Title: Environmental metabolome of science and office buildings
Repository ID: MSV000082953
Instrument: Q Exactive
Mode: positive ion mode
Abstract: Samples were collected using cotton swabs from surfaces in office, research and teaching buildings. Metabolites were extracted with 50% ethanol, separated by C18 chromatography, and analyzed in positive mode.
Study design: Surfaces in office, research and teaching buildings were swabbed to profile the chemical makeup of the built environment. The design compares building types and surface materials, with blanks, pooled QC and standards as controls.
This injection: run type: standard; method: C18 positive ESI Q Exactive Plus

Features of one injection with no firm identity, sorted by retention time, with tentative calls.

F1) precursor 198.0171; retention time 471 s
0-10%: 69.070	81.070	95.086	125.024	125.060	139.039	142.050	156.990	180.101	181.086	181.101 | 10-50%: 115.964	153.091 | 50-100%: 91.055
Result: Low-mass fragments fit 125.024 C6H5O3+.

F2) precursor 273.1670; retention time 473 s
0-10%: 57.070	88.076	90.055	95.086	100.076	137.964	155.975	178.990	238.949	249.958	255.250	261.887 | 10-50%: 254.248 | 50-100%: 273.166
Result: Low-mass fragments fit 100.076 C5H10NO+, 95.086 C7H11+, 88.076 C4H10NO+, 57.070 C4H9+.

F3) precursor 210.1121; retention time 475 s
10-50%: 69.070 [C5H9+]	83.086 [C6H11+]	86.097 [C5H12N+]	97.065 [C6H9O+]	105.034 [C7H5O+]	109.101 [C8H13+]	192.102 [C11H14NO2+ (H2O lost)] | 50-100%: 81.070 [C6H9+]	95.086 [C7H11+]	119.957	136.112 [C9H14N+ (C2H2O3 lost)]	164.106 [C10H14NO+ (CH2O2 lost)]	182.118 [C10H16NO2+ (CO lost)]	210.112 [C11H16NO3+ (precursor)]
Result: Likely formula C11H15NO3 ([M+H]+, ion C11H16NO3+).

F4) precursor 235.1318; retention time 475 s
10-50%: 69.963	71.086 [C5H11+]	73.029 [C3H5O2+]	81.070 [C6H9+]	95.086 [C7H11+]	101.060 [C5H9O2+]	105.070 [C8H9+]	109.101 [C8H13+]	119.086 [C9H11+]	189.164	217.195 | 50-100%: 57.071 [C4H9+]	179.106 [C11H15O2+ (C3H4O lost)]	235.134 [C14H19O3+ (precursor)]
Result: Best ion formula, uncertain: C14H19O3+.

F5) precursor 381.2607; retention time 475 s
0-10%: 57.071 [C4H9+]	71.086 [C5H11+]	80.949	89.060	90.977	95.085 [C7H11+]	129.047	139.159	145.042	173.079 [C6H14NaO4+]	252.799	373.350 | 10-50%: 171.063 [C6H12NaO4+] | 50-100%: 381.260 [C20H38NaO5+ (precursor)]
Result: Best ion formula, uncertain: C20H38NaO5+. Another ion of the same compound would help confirm this.

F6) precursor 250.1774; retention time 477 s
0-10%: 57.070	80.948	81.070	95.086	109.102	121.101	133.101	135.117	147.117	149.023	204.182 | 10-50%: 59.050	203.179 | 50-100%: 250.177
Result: The ion is C13H25NNaO2+. Another ion of the same compound would help confirm this.

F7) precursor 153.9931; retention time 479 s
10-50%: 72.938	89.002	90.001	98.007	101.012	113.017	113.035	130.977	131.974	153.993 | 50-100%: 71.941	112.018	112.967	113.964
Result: Unknown.

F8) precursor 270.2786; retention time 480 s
0-10%: 57.071 [C4H9+]	69.070 [C5H9+]	71.086 [C5H11+]	81.070 [C6H9+]	83.086 [C6H11+]	85.102 [C6H13+]	95.086 [C7H11+]	97.101 [C7H13+]	109.101 [C8H13+]	135.002	158.154 [C9H20NO+]	184.888	252.203 | 50-100%: 270.279 [C17H36NO+ (precursor)]
Result: Likely formula C17H35NO ([M+H]+, ion C17H36NO+).

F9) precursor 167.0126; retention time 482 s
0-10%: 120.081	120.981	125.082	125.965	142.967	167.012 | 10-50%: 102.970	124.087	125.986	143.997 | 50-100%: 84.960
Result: Likely calcium adduct ion: CaC5H7N2O2+.

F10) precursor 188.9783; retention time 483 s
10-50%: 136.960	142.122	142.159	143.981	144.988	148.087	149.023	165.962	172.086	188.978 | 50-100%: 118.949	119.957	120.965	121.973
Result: Reads as inorganic or metal-containing ion.

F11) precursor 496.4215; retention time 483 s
0-10%: 80.948	81.070 [C6H9+]	123.116 [C9H15+]	340.320 | 10-50%: 57.071 [C4H9+]	71.086 [C5H11+]	85.102 [C6H13+]	104.107	177.112	184.073	283.174 [C12H27O7+]	479.393 | 50-100%: 89.060	133.086
Result: [M+NH4]+ of C26H54O7; a weak lead is 3,6,9,12,15,18-Hexaoxadotriacontan-1-ol, CCCCCCCCCCCCCCOCCOCCOCCOCCOCCOCCO or something close to it. Likely class: Organooxygen compounds.
Chance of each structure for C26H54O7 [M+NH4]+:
  3,6,9,12,15,18-Hexaoxadotriacontan-1-ol, CCCCCCCCCCCCCCOCCOCCOCCOCCOCCOCCO, p=0.57
  something else, p=0.43

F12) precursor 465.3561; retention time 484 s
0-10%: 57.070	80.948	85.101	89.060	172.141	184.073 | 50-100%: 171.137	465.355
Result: Low-mass fragments fit 89.060 C4H9O2+, 57.070 C4H9+.

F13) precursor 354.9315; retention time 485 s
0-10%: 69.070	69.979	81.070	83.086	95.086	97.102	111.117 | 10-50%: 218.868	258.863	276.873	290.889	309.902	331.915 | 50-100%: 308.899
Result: Reads as inorganic or metal-containing ion.

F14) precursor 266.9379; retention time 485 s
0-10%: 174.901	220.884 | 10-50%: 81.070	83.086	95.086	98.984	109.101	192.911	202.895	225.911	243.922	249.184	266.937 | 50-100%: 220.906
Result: Reads as inorganic or metal-containing ion. This scan alone may not settle the call.

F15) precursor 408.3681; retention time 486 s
0-10%: 73.029 [C3H5O2+]	99.116 [C7H15+]	107.071 [C4H11O3+]	109.101 [C8H13+]	177.113	404.397 | 10-50%: 57.070 [C4H9+]	71.086 [C5H11+]	80.948	85.102 [C6H13+]	133.086	195.122 [C8H19O5+]	391.341 [C22H47O5+ (NH3 lost)] | 50-100%: 89.060
Result: [M+NH4]+ of C22H46O5; a weak lead is 2-[2-[2-(2-tetradecoxyethoxy)ethoxy]ethoxy]ethanol, CCCCCCCCCCCCCCOCCOCCOCCOCCO or something close to it. Likely class: Organooxygen compounds.
Chance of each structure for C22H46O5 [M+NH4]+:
  2-[2-[2-(2-tetradecoxyethoxy)ethoxy]ethoxy]ethanol, CCCCCCCCCCCCCCOCCOCCOCCOCCO, p=0.68
  something else, p=0.32

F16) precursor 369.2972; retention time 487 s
0-10%: 57.071 [C4H9+]	60.081	70.024	80.948	81.070 [C6H9+]	90.977	95.086 [C7H11+]	109.101 [C8H13+]	135.117 [C10H15+]	147.117 [C11H15+]	161.132 [C12H17+]	324.327 | 10-50%: 124.087 | 50-100%: 369.298 [C20H42NaO4+ (precursor)]
Result: The ion is C20H42NaO4+. Likely class: Organooxygen compounds. Another ion of the same compound would help confirm this.

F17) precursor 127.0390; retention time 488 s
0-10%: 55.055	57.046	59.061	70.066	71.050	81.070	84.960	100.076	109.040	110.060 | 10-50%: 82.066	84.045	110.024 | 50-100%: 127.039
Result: Low-mass fragments fit 71.050 C4H7O+, 55.055 C4H7+.

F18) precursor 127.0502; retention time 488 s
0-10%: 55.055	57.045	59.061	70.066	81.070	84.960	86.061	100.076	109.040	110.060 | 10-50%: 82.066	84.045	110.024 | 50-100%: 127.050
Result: Likely formula C5H6N2O2 ([M+H]+, ion C5H7N2O2+).

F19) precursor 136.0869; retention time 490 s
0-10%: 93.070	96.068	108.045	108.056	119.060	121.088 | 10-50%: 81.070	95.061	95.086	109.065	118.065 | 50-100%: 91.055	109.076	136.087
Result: The ion is C7H10N3+.

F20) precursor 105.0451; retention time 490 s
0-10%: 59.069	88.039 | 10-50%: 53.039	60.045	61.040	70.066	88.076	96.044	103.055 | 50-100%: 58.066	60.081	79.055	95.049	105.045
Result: No annotation.

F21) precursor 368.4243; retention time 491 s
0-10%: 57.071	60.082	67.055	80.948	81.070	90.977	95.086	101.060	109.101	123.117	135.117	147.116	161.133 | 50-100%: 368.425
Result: Best ion formula, uncertain: C25H54N+. This scan alone may not settle the call.

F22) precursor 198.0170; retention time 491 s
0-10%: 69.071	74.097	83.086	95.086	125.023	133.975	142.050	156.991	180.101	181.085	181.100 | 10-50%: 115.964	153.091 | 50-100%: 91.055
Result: Unknown.

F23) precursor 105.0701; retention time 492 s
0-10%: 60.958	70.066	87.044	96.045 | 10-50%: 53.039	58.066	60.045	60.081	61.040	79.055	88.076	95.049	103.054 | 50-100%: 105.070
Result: The ion is C8H9+. This scan alone may not settle the call.

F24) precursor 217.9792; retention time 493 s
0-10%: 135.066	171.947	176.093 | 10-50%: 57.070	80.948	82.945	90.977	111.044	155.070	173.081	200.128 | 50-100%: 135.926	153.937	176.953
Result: Reads as inorganic or metal-containing ion. This scan alone may not settle the call.

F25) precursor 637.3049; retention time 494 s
0-10%: 338.027	413.054 [C17H19O8P2+]	526.184 | 10-50%: 57.071 [C4H9+]	83.050 [C5H7O+]	147.117 [C11H15+]	239.046 [C11H12O4P+]	393.086 [C15H23O8P2+]	469.117 [C21H27O8P2+]	582.245	637.304 [C33H51O8P2+ (precursor)] | 50-100%: 337.023 [C11H15O8P2+]	525.180 [C25H35O8P2+]	581.242 [C29H43O8P2+ (C4H8 lost)]
Result: Tentatively CC(C)(C)c1ccc(OP2(=O)OCC3(CO2)COP(=O)(Oc2ccc(C(C)(C)C)cc2C(C)(C)C)OC3)c(C(C)(C)C)c1 (C33H50O8P2, [M+H]+). Likely class: Organic phosphoric acids and derivatives.
Chance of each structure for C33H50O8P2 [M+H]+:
  CC(C)(C)c1ccc(OP2(=O)OCC3(CO2)COP(=O)(Oc2ccc(C(C)(C)C)cc2C(C)(C)C)OC3)c(C(C)(C)C)c1, p=0.65
  something else, p=0.35

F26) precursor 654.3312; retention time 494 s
0-10%: 83.050 [C5H7O+]	239.047 [C11H12O4P+]	295.109	526.182	638.309 | 10-50%: 57.071 [C4H9+]	147.117 [C11H15+]	337.023 [C11H15O8P2+]	393.086 [C15H23O8P2+]	469.115	582.246 | 50-100%: 525.179 [C25H35O8P2+]	581.242 [C29H43O8P2+ (C4H11N lost)]	637.305 [C33H51O8P2+ (NH3 lost)]
Result: Tentatively CC(C)(C)c1ccc(OP2(=O)OCC3(CO2)COP(=O)(Oc2ccc(C(C)(C)C)cc2C(C)(C)C)OC3)c(C(C)(C)C)c1 (C33H50O8P2, [M+NH4]+). Likely class: Organic phosphoric acids and derivatives.
Chance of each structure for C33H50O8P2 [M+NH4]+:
  CC(C)(C)c1ccc(OP2(=O)OCC3(CO2)COP(=O)(Oc2ccc(C(C)(C)C)cc2C(C)(C)C)OC3)c(C(C)(C)C)c1, p=0.65
  something else, p=0.35

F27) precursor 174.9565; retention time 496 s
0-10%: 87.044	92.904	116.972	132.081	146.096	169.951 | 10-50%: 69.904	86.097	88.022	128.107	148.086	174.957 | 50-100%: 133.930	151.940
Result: Unassigned.

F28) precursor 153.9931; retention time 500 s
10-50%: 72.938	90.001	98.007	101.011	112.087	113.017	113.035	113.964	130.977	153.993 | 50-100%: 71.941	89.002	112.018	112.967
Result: Unassigned.

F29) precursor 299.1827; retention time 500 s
0-10%: 57.071 [C4H9+]	69.070 [C5H9+]	71.086 [C5H11+]	80.948	81.070 [C6H9+]	82.945	83.086 [C6H11+]	90.977	95.086 [C7H11+]	97.102 [C7H13+]	109.101 [C8H13+]	253.177 [C13H26NaO3+ (CH2O2 lost)] | 10-50%: 184.888 | 50-100%: 299.182 [C14H28NaO5+ (precursor)]
Result: Best ion formula, uncertain: C14H28NaO5+.
Chance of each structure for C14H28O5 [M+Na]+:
  2,3,14-trihydroxytetradecanoic acid, O=C(O)C(O)C(O)CCCCCCCCCCCO, p=0.18
  something else, p=0.82
